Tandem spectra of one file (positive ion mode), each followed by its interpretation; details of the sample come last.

{"id": "F1", "precursor_mz": 199.0961, "precursor_charge": "1+", "productMz": [71.049, 74.097, 93.070, 95.049, 97.065, 107.086, 111.044, 111.081, 121.065, 123.044, 135.080, 139.075, 140.047, 155.070, 156.094, 163.075, 181.050, 181.086, 199.095], "rel": [43, 73, 117, 339, 57, 55, 46, 115, 61, 160, 62, 140, 999, 224, 67, 48, 54, 167, 160], "ion": ["C4H7O+ (C6H8O3 lost)", "", "C7H9+ (C3H6O4 lost)", "C6H7O+ (C4H8O3 lost)", "C6H9O+ (C4H6O3 lost)", "C8H11+ (C2H4O4 lost)", "C6H7O2+ (C4H8O2 lost)", "C7H11O+ (C3H4O3 lost)", "C8H9O+ (C2H6O3 lost)", "C7H7O2+ (C3H8O2 lost)", "C9H11O+ (CH2O2 + H2O lost)", "C8H11O2+ (C2H4O2 lost)", "C7H8O3+•", "C8H11O3+ (C2H4O lost)", "", "C10H11O2+ (2 H2O lost)", "", "C10H13O3+ (H2O lost)", "C10H15O4+ precursor"]}
Interpretation: Ion C10H15O4+, likely [M+H]+ of C10H14O4; structure open. This scan alone may not settle the call. Eluted at 1.4 min.

{"id": "F2", "precursor_mz": 263.0889, "precursor_charge": "1+", "productMz": [62.981, 81.034, 87.044, 128.986, 146.996, 227.024, 263.089], "rel": [25, 31, 174, 36, 46, 52, 999], "ion": ["", "C5H5O+ (C7H11NaO4 lost)", "C4H7O2+ (C8H9NaO3 lost)", "", "", "", "C12H16NaO5+ precursor"]}
Interpretation: Best ion formula, uncertain: C12H16NaO5+. This ion alone may not settle the call. Eluted at 1.6 min.

{"id": "F3", "precursor_mz": 341.1573, "precursor_charge": "1+", "productMz": [98.023, 107.912, 138.981, 251.125, 323.147, 341.157], "rel": [44, 43, 45, 67, 97, 999], "ion": ["", "", "", "C12H20NaO4+ (C3H6O3 lost)", "C15H24NaO6+ (H2O lost)", "C15H26NaO7+ precursor"]}
Interpretation: Best ion formula, uncertain: C15H26NaO7+. Eluted at 1.6 min.

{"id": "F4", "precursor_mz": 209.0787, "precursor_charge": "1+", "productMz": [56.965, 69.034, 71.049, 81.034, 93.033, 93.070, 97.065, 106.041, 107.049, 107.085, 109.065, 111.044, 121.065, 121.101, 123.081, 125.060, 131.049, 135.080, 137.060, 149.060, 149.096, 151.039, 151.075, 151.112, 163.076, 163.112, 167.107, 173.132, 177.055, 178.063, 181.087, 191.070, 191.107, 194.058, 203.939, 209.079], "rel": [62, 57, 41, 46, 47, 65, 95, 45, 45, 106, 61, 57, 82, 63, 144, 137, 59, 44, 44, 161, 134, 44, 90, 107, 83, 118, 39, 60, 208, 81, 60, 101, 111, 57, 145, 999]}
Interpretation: Reads as inorganic or metal-containing ion. This scan alone may not settle the call. Eluted at 1.7 min.

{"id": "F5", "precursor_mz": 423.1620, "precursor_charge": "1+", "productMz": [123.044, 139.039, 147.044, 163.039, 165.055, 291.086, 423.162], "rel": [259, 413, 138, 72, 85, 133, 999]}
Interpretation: By mass alone: 139.039 C7H7O3+, 123.044 C7H7O2+. Ranked ion formulas (unconfirmed): C16H27N2O11+ (100% of fragment height). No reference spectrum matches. Eluted at 1.7 min.

{"id": "F6", "precursor_mz": 197.0804, "precursor_charge": "1+", "productMz": [73.029, 109.065, 125.060, 137.060, 137.096, 151.039, 179.070, 179.106, 197.080], "rel": [300, 46, 307, 48, 59, 999, 363, 45, 189], "ion": ["C3H5O2+ (C7H8O2 lost)", "C7H9O+ (C3H4O3 lost)", "C7H9O2+ (C3H4O2 lost)", "C8H9O2+ (C2H4O2 lost)", "", "C8H7O3+ (C2H6O lost)", "C10H11O3+ (H2O lost)", "", "C10H13O4+ precursor"]}
Interpretation: Tentatively beta-Hydroxypropiovanillone, COc1cc(C(=O)CCO)ccc1O (C10H12O4, [M+H]+). Eluted at 1.8 min.
Chance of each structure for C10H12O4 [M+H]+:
- beta-Hydroxypropiovanillone, COc1cc(C(=O)CCO)ccc1O (0.56)
- 3-hydroxy-1-(3-hydroxy-4-methoxyphenyl)propan-1-one, COc1ccc(C(=O)CCO)cc1O (0.03)
- not listed (0.41)

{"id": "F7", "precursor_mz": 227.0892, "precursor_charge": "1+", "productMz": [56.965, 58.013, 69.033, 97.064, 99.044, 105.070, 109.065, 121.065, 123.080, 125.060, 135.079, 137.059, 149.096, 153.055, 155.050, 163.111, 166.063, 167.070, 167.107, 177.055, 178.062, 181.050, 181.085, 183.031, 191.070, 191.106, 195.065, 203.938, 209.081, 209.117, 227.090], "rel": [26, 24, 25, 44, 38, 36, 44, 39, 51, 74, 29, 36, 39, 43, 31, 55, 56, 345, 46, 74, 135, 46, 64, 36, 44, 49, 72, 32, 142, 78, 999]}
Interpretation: By mass alone: 153.055 C8H9O3+, 149.096 C10H13O+, 99.044 C5H7O2+, 97.064 C6H9O+, 69.033 C4H5O+. Formula: undetermined. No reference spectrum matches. Eluted at 1.9 min.

{"id": "F8", "precursor_mz": 181.0494, "precursor_charge": "1+", "productMz": [65.039, 67.055, 69.034, 79.054, 82.041, 85.029, 91.054, 93.033, 93.070, 95.049, 97.065, 99.044, 107.086, 108.021, 109.065, 110.036, 111.044, 121.065, 121.101, 123.044, 123.080, 125.060, 135.081, 135.117, 137.060, 138.031, 139.075, 142.026, 145.101, 149.060, 153.055, 153.091, 163.076, 163.112, 171.065, 181.050], "rel": [72, 37, 18, 20, 26, 65, 11, 20, 38, 49, 46, 17, 30, 11, 14, 48, 44, 39, 65, 17, 12, 45, 35, 17, 15, 23, 12, 27, 18, 20, 23, 15, 21, 34, 203, 999], "ion": ["C5H5+ (C4H4O4 lost)", "C5H7+ (C4H2O4 lost)", "C4H5O+ (C5H4O3 lost)", "C6H7+ (C3H2O4 lost)", "", "C4H5O2+ (C5H4O2 lost)", "C7H7+ (C2H2O4 lost)", "C6H5O+ (C3H4O3 lost)", "C7H9+ (C2O4 lost)", "C6H7O+ (C3H2O3 lost)", "C6H9O+ (C3O3 lost)", "C5H7O2+ (C4H2O2 lost)", "", "", "C7H9O+ (C2O3 lost)", "C6H6O2+•", "C6H7O2+ (C3H2O2 lost)", "", "", "C7H7O2+ (C2H2O2 lost)", "", "C7H9O2+ (C2O2 lost)", "", "", "C8H9O2+ (CO2 lost)", "C7H6O3+•", "", "C6H6O4+•", "", "", "C8H9O3+ (CO lost)", "", "", "", "", "C9H9O4+ precursor"]}
Interpretation: The ion is C9H9O4+. Eluted at 2.7 min.

{"id": "F9", "precursor_mz": 383.2049, "precursor_charge": "1+", "productMz": [71.049, 80.023, 81.070, 83.049, 93.070, 95.049, 95.086, 97.065, 99.044, 99.080, 105.070, 107.086, 109.065, 109.101, 111.080, 121.065, 123.042, 123.080, 125.060, 125.096, 127.112, 139.076, 145.100, 149.096, 153.091, 155.106, 165.090, 167.068, 181.122, 195.102, 225.110, 247.086, 251.126, 267.156, 365.192, 383.205], "rel": [167, 79, 87, 76, 82, 88, 82, 82, 384, 61, 54, 85, 69, 67, 92, 53, 752, 62, 59, 125, 86, 71, 50, 86, 117, 63, 95, 84, 62, 64, 59, 74, 52, 51, 127, 999], "ion": ["C4H7O+", "", "C6H9+", "C5H7O+", "C7H9+", "C6H7O+", "C7H11+", "C6H9O+", "C5H7O2+", "C6H11O+", "C8H9+", "C8H11+", "C7H9O+", "C8H13+", "C7H11O+", "C8H9O+", "C5H8NaO2+", "C8H11O+", "C7H9O2+", "C8H13O+", "C8H15O+", "C8H11O2+", "C11H13+", "C10H13O+", "C9H13O2+", "C9H15O2+", "C10H13O2+", "C7H12NaO3+", "C11H17O2+", "C11H15O3+ (C7H17NaO4 lost)", "C10H18NaO4+ (C8H14O3 lost)", "", "C12H20NaO4+ (C6H12O3 lost)", "C13H24NaO4+ (C5H8O3 lost)", "", "C18H32NaO7+ precursor"]}
Interpretation: Best ion formula, uncertain: C18H32NaO7+. This ion alone may not settle the call. Eluted at 3.5 min.

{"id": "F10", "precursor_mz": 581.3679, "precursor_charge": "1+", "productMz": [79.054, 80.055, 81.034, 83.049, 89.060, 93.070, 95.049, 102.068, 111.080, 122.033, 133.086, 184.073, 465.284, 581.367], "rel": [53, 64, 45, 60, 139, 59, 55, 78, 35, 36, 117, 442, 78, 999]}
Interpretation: Ranked ion formulas (unconfirmed): C32H53O9+ (88% of fragment height). If right, neutral C32H52O9, [M+H]+. Under C32H53O9+: main product ions: 465.284 C26H41O7+, 111.080 C7H11O+, 95.049 C6H7O+, 93.070 C7H9+, 83.049 C5H7O+, 81.034 C5H5O+, 79.054 C6H7+. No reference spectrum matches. Eluted at 3.5 min.

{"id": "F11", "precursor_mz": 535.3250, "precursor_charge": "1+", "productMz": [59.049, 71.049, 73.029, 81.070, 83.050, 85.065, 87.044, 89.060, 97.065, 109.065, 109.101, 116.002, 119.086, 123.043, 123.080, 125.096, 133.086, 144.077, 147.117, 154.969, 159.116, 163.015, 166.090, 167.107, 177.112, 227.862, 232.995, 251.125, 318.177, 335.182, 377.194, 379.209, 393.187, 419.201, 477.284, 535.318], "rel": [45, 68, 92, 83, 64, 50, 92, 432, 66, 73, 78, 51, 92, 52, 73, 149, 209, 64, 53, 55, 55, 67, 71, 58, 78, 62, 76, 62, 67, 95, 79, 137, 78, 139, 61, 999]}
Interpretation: By mass alone: 167.107 C10H15O2+, 147.117 C11H15+, 144.077 C5H10N3O2+, 133.086 C6H13O3+, 125.096 C8H13O+, 123.080 C8H11O+, 119.086 C9H11+, 109.101 C8H13+, 109.065 C7H9O+, 97.065 C6H9O+, 89.060 C4H9O2+, 87.044 C4H7O2+, 85.065 C5H9O+, 83.050 C5H7O+, 81.070 C6H9+, 73.029 C3H5O2+, 71.049 C4H7O+, 59.049 C3H7O+. Formula: undetermined. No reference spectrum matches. Eluted at 3.8 min.

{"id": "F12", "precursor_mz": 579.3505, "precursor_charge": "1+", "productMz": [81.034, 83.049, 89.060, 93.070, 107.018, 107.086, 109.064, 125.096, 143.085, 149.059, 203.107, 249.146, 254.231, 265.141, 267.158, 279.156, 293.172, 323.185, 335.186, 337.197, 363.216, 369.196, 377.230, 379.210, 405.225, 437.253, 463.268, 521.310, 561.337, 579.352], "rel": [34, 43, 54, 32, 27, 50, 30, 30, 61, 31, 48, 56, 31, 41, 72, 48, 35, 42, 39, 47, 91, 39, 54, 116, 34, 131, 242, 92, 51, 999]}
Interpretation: By mass alone: 143.085 C11H11+, 125.096 C8H13O+, 107.086 C8H11+, 93.070 C7H9+, 89.060 C4H9O2+, 83.049 C5H7O+, 81.034 C5H5O+. Ranked ion formulas (unconfirmed): C30H52NaO9+ (88% of fragment height). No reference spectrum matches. Eluted at 3.8 min.

{"id": "F13", "precursor_mz": 407.2414, "precursor_charge": "1+", "productMz": [71.049, 81.070, 83.085, 93.070, 95.049, 95.086, 99.044, 107.085, 109.065, 111.080, 119.086, 121.101, 123.042, 123.080, 125.060, 125.096, 127.075, 127.112, 131.086, 133.101, 135.080, 147.116, 149.097, 153.091, 161.096, 163.112, 165.090, 191.104, 195.101, 207.100, 249.146, 265.142, 291.156, 349.199, 389.232, 407.241], "rel": [43, 40, 38, 65, 59, 62, 75, 94, 39, 52, 40, 52, 51, 39, 52, 76, 43, 74, 46, 40, 55, 39, 46, 78, 39, 50, 50, 67, 40, 55, 41, 67, 177, 65, 55, 999], "ion": ["C4H7O+", "C6H9+", "C6H11+", "C7H9+", "C6H7O+", "C7H11+", "C5H7O2+", "C8H11+", "C7H9O+", "C7H11O+", "C9H11+", "C9H13+", "C5H8NaO2+", "C8H11O+", "C7H9O2+", "C8H13O+", "C7H11O2+", "C8H15O+", "C10H11+", "C10H13+", "C9H11O+", "C11H15+", "C10H13O+", "C9H13O2+", "C11H13O+", "C11H15O+", "", "C10H16NaO2+", "C11H15O3+", "C10H16NaO3+", "C13H22NaO3+ (C8H14O3 lost)", "", "C15H24NaO4+ (C6H12O2 lost)", "C18H30NaO5+ (C3H6O lost)", "", "C21H36NaO6+ precursor"]}
Interpretation: Best ion formula, uncertain: C21H36NaO6+. This scan alone may not settle the call. Eluted at 3.8 min.

{"id": "F14", "precursor_mz": 519.3301, "precursor_charge": "1+", "productMz": [59.050, 71.050, 83.049, 89.060, 93.070, 95.086, 97.065, 107.086, 109.065, 109.102, 119.085, 121.065, 121.101, 123.080, 125.096, 143.106, 145.101, 149.096, 151.077, 151.112, 153.092, 155.107, 161.097, 163.111, 173.134, 189.126, 210.882, 251.126, 263.776, 310.878, 319.152, 333.166, 363.214, 379.206, 403.211, 502.305], "rel": [521, 664, 400, 586, 747, 814, 602, 816, 857, 389, 554, 762, 617, 458, 999, 538, 528, 579, 413, 439, 757, 504, 599, 488, 438, 388, 426, 559, 395, 393, 707, 536, 986, 437, 887, 379], "ion": ["C3H7O+", "C4H7O+", "C5H7O+", "", "C7H9+", "C7H11+", "C6H9O+", "C8H11+", "C7H9O+", "C8H13+", "C9H11+", "C8H9O+", "C9H13+", "C8H11O+", "C8H13O+", "C8H15O2+", "C11H13+", "C10H13O+", "", "C10H15O+", "C9H13O2+", "C9H15O2+", "C11H13O+", "C11H15O+", "C13H17+", "", "", "", "", "", "", "", "", "", "C23H31O6+ (C7H16O lost)", ""]}
Interpretation: Best ion formula, uncertain: C30H47O7+. This scan alone may not settle the call. Eluted at 4.0 min.
Chance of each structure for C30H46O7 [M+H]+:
- Cucurbitacin F, CC(C)(O)C=CC(=O)C(C)(O)C1C(O)CC2(C)C3CC=C4C(CC(O)C(O)C4(C)C)C3(C)C(=O)CC12C (0.21)
- Cucurbitacin R, CC(C)(O)CCC(=O)C(C)(O)C1C(O)CC2(C)C3CC=C4C(CC(O)C(=O)C4(C)C)C3(C)C(=O)CC12C (0.04)
- not listed (0.75)

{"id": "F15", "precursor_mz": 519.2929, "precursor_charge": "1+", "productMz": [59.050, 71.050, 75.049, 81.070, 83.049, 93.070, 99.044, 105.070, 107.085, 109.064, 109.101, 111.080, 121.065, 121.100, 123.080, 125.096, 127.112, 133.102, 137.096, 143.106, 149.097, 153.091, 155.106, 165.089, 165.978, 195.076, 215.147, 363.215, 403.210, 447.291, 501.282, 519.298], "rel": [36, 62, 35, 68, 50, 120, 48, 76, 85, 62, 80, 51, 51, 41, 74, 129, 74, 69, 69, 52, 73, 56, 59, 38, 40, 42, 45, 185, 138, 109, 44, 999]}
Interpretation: Precursor loses H2O to 501.282. By mass alone: 155.106 C9H15O2+, 153.091 C9H13O2+, 143.106 C8H15O2+, 137.096 C9H13O+, 133.102 C10H13+, 127.112 C8H15O+, 125.096 C8H13O+, 123.080 C8H11O+, 121.065 C8H9O+, 111.080 C7H11O+, 109.101 C8H13+, 109.064 C7H9O+, 107.085 C8H11+, 105.070 C8H9+, 99.044 C5H7O2+, 93.070 C7H9+, 83.049 C5H7O+, 81.070 C6H9+, 71.050 C4H7O+. Ranked ion formulas (unconfirmed): C33H43O3S+ (95% of fragment height). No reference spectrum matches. Eluted at 4.0 min.

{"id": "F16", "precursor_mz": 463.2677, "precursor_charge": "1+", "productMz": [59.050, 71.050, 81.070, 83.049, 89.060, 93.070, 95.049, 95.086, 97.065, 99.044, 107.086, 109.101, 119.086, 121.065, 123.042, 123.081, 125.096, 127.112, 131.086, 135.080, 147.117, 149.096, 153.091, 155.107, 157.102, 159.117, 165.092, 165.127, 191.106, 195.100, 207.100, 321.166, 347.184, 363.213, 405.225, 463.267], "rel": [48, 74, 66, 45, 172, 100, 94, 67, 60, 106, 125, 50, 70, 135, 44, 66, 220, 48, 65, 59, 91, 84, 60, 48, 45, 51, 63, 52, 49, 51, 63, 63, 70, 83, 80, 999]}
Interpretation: By mass alone: 159.117 C12H15+, 157.102 C12H13+, 155.107 C9H15O2+, 149.096 C10H13O+, 147.117 C11H15+, 135.080 C9H11O+, 131.086 C10H11+, 127.112 C8H15O+, 125.096 C8H13O+, 123.081 C8H11O+, 121.065 C8H9O+, 119.086 C9H11+, 109.101 C8H13+, 107.086 C8H11+, 99.044 C5H7O2+, 97.065 C6H9O+, 95.086 C7H11+, 95.049 C6H7O+, 93.070 C7H9+, 89.060 C4H9O2+, 83.049 C5H7O+, 81.070 C6H9+, 71.050 C4H7O+, 59.050 C3H7O+. Formula: undetermined. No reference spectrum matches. Eluted at 4.1 min.

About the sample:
Species: Homo sapiens
Instrument: Q Exactive
Treatment: bacteriophage therapy with antibiotics
Material: skin swab
Time: day 11
Method: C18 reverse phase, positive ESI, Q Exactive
Extract: ethanol-water (1:1)
Clinical group: Staphylococcus aureus device infection
Dataset: Bacteriophage
